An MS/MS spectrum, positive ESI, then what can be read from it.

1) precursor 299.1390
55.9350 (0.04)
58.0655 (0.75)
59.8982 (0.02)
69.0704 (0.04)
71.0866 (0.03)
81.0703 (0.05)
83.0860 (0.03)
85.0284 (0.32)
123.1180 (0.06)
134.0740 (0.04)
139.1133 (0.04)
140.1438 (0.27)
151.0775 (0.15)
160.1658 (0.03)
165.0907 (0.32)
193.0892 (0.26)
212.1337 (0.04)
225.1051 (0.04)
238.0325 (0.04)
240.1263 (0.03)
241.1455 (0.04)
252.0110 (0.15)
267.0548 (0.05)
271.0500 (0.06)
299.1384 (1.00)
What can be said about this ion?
Ion formula probably C17H19N2O3+. A better scan would help confirm this. Estimated probability 0.70. Observed at 3.2 min.

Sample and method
Organism or sample type: Homo sapiens
Instrument: Q Exactive
Preparation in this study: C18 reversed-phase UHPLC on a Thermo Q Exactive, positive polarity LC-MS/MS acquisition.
Material: blood plasma
Method: C18 RP-UHPLC, positive mode, Q Exactive
Project: ONR HumanStudy
